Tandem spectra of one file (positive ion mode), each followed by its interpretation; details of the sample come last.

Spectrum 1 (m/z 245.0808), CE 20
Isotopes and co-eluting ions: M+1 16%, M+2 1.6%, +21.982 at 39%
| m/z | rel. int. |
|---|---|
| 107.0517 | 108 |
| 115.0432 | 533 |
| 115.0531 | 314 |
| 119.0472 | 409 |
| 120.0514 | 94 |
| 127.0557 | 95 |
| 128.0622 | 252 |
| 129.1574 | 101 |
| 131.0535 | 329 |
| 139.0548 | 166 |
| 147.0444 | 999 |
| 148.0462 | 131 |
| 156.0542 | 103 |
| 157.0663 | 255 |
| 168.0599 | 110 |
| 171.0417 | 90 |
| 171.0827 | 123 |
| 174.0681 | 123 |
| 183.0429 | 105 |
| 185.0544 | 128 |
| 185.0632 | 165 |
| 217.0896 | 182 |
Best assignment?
Tentatively 6-[(E)-2-(4-hydroxyphenyl)ethenyl]-4-methoxypyran-2-one, COc1cc(C=Cc2ccc(O)cc2)oc(=O)c1 or a related isomer (C14H12O4, [M+H]+). Elutes at 0.3 min.

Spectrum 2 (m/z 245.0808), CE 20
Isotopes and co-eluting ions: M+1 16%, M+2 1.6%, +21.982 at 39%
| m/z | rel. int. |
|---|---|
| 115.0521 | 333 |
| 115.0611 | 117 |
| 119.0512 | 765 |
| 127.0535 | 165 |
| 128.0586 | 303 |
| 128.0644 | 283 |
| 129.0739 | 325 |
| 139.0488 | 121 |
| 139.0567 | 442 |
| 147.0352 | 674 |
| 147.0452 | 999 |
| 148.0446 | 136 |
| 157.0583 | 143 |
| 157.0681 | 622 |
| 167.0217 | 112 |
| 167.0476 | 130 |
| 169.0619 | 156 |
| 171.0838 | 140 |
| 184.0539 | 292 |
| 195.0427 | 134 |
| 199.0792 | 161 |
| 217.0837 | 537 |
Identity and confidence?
Ion formula C14H13O4+; adduct and structure open. This scan alone may not settle the call. Much of the strong signal is not assigned to this ion. Elutes at 0.3 min.

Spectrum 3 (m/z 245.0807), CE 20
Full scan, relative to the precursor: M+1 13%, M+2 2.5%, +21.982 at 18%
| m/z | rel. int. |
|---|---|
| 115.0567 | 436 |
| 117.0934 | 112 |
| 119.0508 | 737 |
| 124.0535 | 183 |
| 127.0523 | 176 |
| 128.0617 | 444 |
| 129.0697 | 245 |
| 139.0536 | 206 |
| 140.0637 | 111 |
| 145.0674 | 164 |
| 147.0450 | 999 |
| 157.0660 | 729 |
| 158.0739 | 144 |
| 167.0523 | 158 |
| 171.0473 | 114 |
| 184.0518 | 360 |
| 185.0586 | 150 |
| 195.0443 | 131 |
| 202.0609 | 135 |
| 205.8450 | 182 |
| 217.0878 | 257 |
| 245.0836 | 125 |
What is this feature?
Ion formula C14H13O4+; adduct and structure open. This scan alone may not settle the call. Elutes at 0.3 min.

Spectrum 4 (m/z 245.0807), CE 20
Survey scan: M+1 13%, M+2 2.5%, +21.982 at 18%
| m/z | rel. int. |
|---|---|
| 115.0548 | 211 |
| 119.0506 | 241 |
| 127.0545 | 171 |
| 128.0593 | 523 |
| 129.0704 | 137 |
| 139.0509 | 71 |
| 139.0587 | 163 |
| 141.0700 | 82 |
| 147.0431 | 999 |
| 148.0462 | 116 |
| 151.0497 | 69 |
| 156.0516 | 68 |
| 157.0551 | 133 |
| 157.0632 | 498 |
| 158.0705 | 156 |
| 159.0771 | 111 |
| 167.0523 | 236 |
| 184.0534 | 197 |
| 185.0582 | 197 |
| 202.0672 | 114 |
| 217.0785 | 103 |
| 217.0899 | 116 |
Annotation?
Ion formula C14H13O4+; adduct and structure open. This scan alone may not settle the call. Much of the strong signal is not assigned to this ion. Elutes at 0.3 min.

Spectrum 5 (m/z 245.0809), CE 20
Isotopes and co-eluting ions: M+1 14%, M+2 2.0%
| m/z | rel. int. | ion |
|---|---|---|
| 115.0544 | 143 | C9H7+ |
| 119.0498 | 427 | C8H7O+ |
| 127.0555 | 83 |  |
| 128.0493 | 59 |  |
| 128.0612 | 209 | C10H8+• |
| 129.0711 | 132 |  |
| 139.0408 | 59 |  |
| 139.0529 | 209 |  |
| 145.0643 | 66 | C10H9O+ |
| 147.0432 | 999 | C9H7O2+ |
| 157.0585 | 155 |  |
| 157.0665 | 558 |  |
| 168.0629 | 104 |  |
| 169.0692 | 82 |  |
| 174.0676 | 143 | C11H10O2+• |
| 184.0531 | 243 |  |
| 184.0612 | 73 |  |
| 185.0574 | 80 |  |
| 189.0909 | 73 | C12H13O2+ |
| 195.0418 | 79 |  |
| 199.0787 | 59 |  |
| 217.0847 | 164 | C13H13O3+ |
Annotation?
Likely formula C14H12O4 ([M+H]+, ion C14H13O4+). This scan alone may not settle the call. Elutes at 0.3 min.
Candidates for C14H12O4 [M+H]+, with the chance of each: 6-[(E)-2-(4-hydroxyphenyl)ethenyl]-4-methoxypyran-2-one, COc1cc(C=Cc2ccc(O)cc2)oc(=O)c1, p=8%; 6-[2-(3-hydroxyphenyl)ethenyl]-4-methoxypyran-2-one, COc1cc(C=Cc2cccc(O)c2)oc(=O)c1, p=5%; COc1cc(O)cc(C=Cc2cccc(=O)o2)c1 (in silico), p=3%; other, p=84%

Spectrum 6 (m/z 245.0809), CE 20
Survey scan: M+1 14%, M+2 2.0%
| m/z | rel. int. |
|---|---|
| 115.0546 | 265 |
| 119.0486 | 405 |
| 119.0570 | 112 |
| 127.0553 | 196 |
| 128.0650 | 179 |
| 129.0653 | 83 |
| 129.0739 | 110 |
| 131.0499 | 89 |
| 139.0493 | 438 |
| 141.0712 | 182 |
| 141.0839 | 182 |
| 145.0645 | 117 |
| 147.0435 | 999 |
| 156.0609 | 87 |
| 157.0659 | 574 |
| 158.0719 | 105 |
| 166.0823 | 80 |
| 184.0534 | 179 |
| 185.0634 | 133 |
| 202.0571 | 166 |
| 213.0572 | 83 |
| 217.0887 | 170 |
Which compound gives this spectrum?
Ion formula C14H13O4+; adduct and structure open. This scan alone may not settle the call. Elutes at 0.3 min.

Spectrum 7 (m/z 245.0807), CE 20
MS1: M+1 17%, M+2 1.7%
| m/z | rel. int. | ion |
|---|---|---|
| 115.0540 | 301 | C9H7+ |
| 119.0492 | 518 | C8H7O+ |
| 120.0526 | 92 |  |
| 127.0502 | 145 |  |
| 128.0614 | 301 | C10H8+• |
| 129.0673 | 191 |  |
| 131.0482 | 137 | C9H7O+ |
| 139.0544 | 308 | C11H7+ |
| 141.0635 | 330 |  |
| 143.0796 | 132 |  |
| 147.0434 | 999 | C9H7O2+ |
| 148.0483 | 105 |  |
| 151.0584 | 111 |  |
| 157.0640 | 564 | C11H9O+ |
| 167.0513 | 100 |  |
| 171.0429 | 150 |  |
| 184.0507 | 267 |  |
| 185.0616 | 244 |  |
| 189.0998 | 106 |  |
| 195.0399 | 100 |  |
| 195.0488 | 99 |  |
| 217.0860 | 223 | C13H13O3+ |
What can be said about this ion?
Likely formula C14H12O4 ([M+H]+, ion C14H13O4+). Class: Kavalactones. This scan alone may not settle the call. Elutes at 0.3 min.
Candidates for C14H12O4 [M+H]+, with the chance of each: 6-[(E)-2-(4-hydroxyphenyl)ethenyl]-4-methoxypyran-2-one, COc1cc(C=Cc2ccc(O)cc2)oc(=O)c1, p=8%; 6-[2-(3-hydroxyphenyl)ethenyl]-4-methoxypyran-2-one, COc1cc(C=Cc2cccc(O)c2)oc(=O)c1, p=5%; COc1cc(O)cc(C=Cc2cccc(=O)o2)c1 (in silico), p=3%; other, p=84%

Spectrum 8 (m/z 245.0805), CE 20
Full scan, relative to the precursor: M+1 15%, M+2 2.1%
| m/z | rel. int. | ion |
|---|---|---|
| 115.0453 | 476 |  |
| 115.0546 | 264 | C9H7+ |
| 116.0606 | 98 |  |
| 119.0495 | 526 | C8H7O+ |
| 127.0540 | 170 | C10H7+ |
| 128.0604 | 537 |  |
| 129.0633 | 167 |  |
| 139.0543 | 320 | C11H7+ |
| 147.0442 | 999 | C9H7O2+ |
| 148.0456 | 135 |  |
| 156.0521 | 125 |  |
| 157.0640 | 651 | C11H9O+ |
| 167.0476 | 163 |  |
| 171.0390 | 136 |  |
| 184.0384 | 181 |  |
| 184.0524 | 443 | C12H8O2+• |
| 185.0600 | 122 | C12H9O2+ |
| 195.0473 | 142 |  |
| 202.0636 | 163 |  |
| 213.0625 | 91 |  |
| 217.0926 | 102 |  |
| 245.0805 | 120 | C14H13O4+ precursor |
What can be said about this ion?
Ion formula C14H13O4+; adduct and structure open. This scan alone may not settle the call. Elutes at 0.3 min.
Candidates for C14H12O4 [M+H]+, with the chance of each: 6-[(E)-2-(4-hydroxyphenyl)ethenyl]-4-methoxypyran-2-one, COc1cc(C=Cc2ccc(O)cc2)oc(=O)c1, p=20%; 6-[2-(3-hydroxyphenyl)ethenyl]-4-methoxypyran-2-one, COc1cc(C=Cc2cccc(O)c2)oc(=O)c1, p=16%; other, p=64%

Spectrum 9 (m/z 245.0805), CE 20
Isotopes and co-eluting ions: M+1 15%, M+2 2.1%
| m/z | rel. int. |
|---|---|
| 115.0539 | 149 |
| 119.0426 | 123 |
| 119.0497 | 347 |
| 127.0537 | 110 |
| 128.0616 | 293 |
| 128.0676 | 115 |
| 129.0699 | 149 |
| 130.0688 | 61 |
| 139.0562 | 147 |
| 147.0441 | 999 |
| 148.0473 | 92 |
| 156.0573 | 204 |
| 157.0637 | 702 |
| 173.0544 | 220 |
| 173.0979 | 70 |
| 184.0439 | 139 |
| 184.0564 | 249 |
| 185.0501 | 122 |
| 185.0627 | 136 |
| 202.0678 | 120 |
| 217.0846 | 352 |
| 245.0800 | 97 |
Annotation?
Ion formula C14H13O4+; adduct and structure open. This scan alone may not settle the call. Elutes at 0.4 min.

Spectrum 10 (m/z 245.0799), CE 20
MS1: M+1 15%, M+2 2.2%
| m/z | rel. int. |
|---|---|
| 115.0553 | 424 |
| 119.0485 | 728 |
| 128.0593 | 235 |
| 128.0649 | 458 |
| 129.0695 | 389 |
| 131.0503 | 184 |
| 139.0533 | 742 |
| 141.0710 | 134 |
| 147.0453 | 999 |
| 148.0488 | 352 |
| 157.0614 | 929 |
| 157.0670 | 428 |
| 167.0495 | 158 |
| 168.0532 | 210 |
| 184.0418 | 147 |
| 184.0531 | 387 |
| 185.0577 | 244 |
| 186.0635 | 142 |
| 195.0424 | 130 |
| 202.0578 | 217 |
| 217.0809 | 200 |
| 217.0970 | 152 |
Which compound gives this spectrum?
Ion formula C14H13O4+; adduct and structure open. This scan alone may not settle the call. Elutes at 0.4 min.

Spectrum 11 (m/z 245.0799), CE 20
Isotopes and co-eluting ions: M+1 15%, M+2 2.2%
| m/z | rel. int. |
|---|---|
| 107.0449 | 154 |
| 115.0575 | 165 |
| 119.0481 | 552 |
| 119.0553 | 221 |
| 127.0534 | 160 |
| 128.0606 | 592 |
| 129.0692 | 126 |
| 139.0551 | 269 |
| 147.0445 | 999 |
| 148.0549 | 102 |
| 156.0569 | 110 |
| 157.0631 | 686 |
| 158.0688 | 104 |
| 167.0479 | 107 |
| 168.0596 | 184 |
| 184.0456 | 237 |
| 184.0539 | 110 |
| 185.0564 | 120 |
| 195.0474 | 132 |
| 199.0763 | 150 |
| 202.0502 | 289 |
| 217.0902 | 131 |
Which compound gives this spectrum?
Ion formula C14H13O4+; adduct and structure open. This scan alone may not settle the call. Elutes at 0.4 min.

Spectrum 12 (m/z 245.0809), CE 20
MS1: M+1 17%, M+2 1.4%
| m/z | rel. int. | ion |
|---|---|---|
| 115.0556 | 181 |  |
| 116.0564 | 133 |  |
| 119.0500 | 418 | C8H7O+ |
| 127.0562 | 186 |  |
| 128.0627 | 342 | C10H8+• |
| 129.0636 | 160 |  |
| 129.0707 | 113 | C10H9+ |
| 139.0552 | 239 | C11H7+ |
| 140.0596 | 137 |  |
| 141.0731 | 95 |  |
| 145.0662 | 128 |  |
| 147.0441 | 999 | C9H7O2+ |
| 157.0633 | 727 |  |
| 158.0710 | 96 |  |
| 184.0551 | 173 |  |
| 185.0575 | 182 |  |
| 189.0864 | 192 |  |
| 199.0752 | 112 | C13H11O2+ |
| 205.1402 | 96 |  |
| 213.0470 | 96 |  |
| 217.0294 | 97 |  |
| 217.0809 | 99 |  |
Which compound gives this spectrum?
Ion formula C14H13O4+; adduct and structure open. This scan alone may not settle the call. Elutes at 0.4 min.
Candidates for C14H12O4 [M+H]+, with the chance of each: 6-[(E)-2-(4-hydroxyphenyl)ethenyl]-4-methoxypyran-2-one, COc1cc(C=Cc2ccc(O)cc2)oc(=O)c1, p=20%; 6-[2-(3-hydroxyphenyl)ethenyl]-4-methoxypyran-2-one, COc1cc(C=Cc2cccc(O)c2)oc(=O)c1, p=16%; other, p=64%

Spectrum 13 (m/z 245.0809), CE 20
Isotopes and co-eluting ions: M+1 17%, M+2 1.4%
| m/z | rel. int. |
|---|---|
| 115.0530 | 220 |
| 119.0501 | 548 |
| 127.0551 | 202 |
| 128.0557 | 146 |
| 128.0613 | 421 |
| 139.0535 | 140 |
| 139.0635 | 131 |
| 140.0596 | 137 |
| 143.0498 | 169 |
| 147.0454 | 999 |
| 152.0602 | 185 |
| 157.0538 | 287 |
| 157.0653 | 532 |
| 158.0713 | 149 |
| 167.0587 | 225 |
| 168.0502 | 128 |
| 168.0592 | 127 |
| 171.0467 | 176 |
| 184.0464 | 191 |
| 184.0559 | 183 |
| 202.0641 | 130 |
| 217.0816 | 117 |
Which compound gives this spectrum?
Ion formula C14H13O4+; adduct and structure open. This scan alone may not settle the call. Elutes at 0.4 min.

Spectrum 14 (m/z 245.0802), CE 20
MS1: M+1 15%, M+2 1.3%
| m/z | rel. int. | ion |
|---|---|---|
| 115.0552 | 257 | C9H7+ |
| 119.0493 | 567 | C8H7O+ |
| 127.0556 | 72 |  |
| 128.0619 | 346 | C10H8+• |
| 129.0673 | 224 |  |
| 139.0527 | 143 |  |
| 141.0714 | 64 |  |
| 147.0447 | 999 | C9H7O2+ |
| 148.0386 | 160 |  |
| 157.0632 | 514 |  |
| 167.0485 | 103 | C12H7O+ |
| 168.0392 | 80 |  |
| 168.0565 | 148 | C12H8O+• |
| 184.0502 | 211 |  |
| 185.0621 | 182 |  |
| 188.0644 | 69 |  |
| 195.0477 | 147 |  |
| 199.0712 | 67 |  |
| 199.0786 | 203 |  |
| 200.0715 | 96 |  |
| 202.0606 | 89 |  |
| 217.0835 | 104 |  |
Best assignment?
Ion formula C14H13O4+; adduct and structure open. This scan alone may not settle the call. Elutes at 0.4 min.
Candidates for C14H12O4 [M+H]+, with the chance of each: 6-[(E)-2-(4-hydroxyphenyl)ethenyl]-4-methoxypyran-2-one, COc1cc(C=Cc2ccc(O)cc2)oc(=O)c1, p=19%; 6-[2-(3-hydroxyphenyl)ethenyl]-4-methoxypyran-2-one, COc1cc(C=Cc2cccc(O)c2)oc(=O)c1, p=17%; other, p=64%

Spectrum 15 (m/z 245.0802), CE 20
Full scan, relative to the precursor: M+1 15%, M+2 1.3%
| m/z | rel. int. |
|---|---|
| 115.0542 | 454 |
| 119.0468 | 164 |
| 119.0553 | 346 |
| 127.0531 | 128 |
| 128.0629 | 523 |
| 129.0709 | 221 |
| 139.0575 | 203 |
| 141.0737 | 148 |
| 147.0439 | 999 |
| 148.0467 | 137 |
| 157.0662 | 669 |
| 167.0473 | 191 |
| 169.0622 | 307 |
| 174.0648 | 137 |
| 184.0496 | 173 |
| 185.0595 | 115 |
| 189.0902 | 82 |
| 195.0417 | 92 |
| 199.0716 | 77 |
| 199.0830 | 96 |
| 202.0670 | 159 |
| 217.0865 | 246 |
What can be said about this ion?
Ion formula C14H13O4+; adduct and structure open. This scan alone may not settle the call. Elutes at 0.4 min.

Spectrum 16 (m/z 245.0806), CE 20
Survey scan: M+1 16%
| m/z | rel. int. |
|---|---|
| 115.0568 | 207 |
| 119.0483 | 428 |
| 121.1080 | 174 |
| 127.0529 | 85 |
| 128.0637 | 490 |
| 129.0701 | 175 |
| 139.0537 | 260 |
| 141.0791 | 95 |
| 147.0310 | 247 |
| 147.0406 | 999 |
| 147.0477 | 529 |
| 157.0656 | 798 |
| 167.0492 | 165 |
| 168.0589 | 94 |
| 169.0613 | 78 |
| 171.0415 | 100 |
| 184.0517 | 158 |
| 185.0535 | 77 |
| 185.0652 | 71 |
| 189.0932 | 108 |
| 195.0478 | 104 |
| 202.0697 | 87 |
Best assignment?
Likely formula C14H12O4 ([M+H]+, ion C14H13O4+). Much of the strong signal is not assigned to this ion. Elutes at 0.4 min.

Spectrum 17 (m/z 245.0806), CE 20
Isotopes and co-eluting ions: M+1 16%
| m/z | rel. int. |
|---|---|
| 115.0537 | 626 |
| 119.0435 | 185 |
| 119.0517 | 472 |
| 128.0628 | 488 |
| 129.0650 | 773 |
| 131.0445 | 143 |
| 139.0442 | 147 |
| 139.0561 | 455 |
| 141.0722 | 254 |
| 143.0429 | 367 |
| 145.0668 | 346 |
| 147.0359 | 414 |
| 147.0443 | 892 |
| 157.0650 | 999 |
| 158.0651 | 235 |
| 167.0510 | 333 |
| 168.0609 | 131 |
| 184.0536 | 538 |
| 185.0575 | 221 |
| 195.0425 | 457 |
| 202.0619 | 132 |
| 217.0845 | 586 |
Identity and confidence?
Ion formula C14H13O4+; adduct and structure open. Much of the strong signal is not assigned to this ion. Elutes at 0.4 min.

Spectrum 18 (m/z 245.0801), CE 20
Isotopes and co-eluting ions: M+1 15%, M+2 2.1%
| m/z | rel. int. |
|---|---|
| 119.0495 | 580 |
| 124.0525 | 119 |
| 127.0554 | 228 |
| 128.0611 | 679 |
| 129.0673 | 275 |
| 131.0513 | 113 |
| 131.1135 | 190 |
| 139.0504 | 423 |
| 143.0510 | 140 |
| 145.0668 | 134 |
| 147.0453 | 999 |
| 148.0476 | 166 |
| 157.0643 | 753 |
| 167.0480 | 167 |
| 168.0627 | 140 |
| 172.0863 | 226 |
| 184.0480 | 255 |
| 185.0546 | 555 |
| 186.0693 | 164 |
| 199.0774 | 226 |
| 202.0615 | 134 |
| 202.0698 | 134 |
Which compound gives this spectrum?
Ion formula C14H13O4+; adduct and structure open. This scan alone may not settle the call. Elutes at 0.4 min.

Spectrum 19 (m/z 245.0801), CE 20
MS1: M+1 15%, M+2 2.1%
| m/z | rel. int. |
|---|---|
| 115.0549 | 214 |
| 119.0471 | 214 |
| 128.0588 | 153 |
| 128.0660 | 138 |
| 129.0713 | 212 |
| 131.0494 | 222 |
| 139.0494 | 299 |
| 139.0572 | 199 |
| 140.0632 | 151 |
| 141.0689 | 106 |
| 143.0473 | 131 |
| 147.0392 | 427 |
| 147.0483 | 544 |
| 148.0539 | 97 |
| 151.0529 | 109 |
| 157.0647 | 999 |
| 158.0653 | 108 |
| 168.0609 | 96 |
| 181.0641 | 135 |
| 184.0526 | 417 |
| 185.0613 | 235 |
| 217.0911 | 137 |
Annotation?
Ion formula C14H13O4+; adduct and structure open. Elutes at 0.4 min.

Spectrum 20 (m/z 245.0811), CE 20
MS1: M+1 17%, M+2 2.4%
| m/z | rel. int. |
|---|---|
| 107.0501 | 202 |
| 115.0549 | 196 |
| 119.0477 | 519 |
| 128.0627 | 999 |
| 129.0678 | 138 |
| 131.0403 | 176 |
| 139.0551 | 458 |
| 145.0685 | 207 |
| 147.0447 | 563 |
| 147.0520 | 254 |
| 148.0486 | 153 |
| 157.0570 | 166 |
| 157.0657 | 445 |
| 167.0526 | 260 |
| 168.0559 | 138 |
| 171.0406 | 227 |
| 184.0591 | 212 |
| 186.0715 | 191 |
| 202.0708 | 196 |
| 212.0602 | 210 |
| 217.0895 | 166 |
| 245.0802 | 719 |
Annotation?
Tentatively 6-[(E)-2-(4-hydroxyphenyl)ethenyl]-4-methoxypyran-2-one, COc1cc(C=Cc2ccc(O)cc2)oc(=O)c1 or a related isomer (C14H12O4, [M+H]+). Elutes at 0.4 min.

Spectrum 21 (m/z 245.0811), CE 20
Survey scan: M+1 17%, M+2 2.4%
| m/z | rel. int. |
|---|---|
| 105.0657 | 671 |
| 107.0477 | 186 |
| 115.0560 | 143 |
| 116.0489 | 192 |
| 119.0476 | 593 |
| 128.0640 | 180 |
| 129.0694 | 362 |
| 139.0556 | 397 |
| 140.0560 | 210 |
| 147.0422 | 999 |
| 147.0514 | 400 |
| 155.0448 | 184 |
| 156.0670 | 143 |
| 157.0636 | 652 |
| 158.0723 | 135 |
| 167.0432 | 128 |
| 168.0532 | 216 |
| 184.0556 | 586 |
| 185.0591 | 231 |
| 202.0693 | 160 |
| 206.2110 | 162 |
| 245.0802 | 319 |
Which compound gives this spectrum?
Likely formula C14H12O4 ([M+H]+, ion C14H13O4+). Much of the strong signal is not assigned to this ion. Elutes at 0.4 min.

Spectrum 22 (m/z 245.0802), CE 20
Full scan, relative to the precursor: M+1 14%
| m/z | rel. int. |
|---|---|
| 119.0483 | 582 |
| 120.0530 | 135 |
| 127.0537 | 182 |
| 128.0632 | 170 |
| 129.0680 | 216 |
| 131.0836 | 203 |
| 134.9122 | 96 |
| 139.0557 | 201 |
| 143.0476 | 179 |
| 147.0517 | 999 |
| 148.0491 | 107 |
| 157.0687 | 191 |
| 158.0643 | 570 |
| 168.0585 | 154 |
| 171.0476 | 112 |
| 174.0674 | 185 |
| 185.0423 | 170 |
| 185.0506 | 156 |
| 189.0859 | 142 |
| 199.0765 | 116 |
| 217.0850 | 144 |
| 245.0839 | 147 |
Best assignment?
Ion formula probably C14H13O4+. Much of the strong signal is not assigned to this ion. Elutes at 0.4 min.

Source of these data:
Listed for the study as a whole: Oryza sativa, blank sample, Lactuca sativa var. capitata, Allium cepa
Mass spectrometer: Waters Xevo G2 Q-Tof
Sample metadata: biomaterial provider: National BioResource Project; tissue: caryopsis; strain: W1866; organism: Oryza rufipogon
Study: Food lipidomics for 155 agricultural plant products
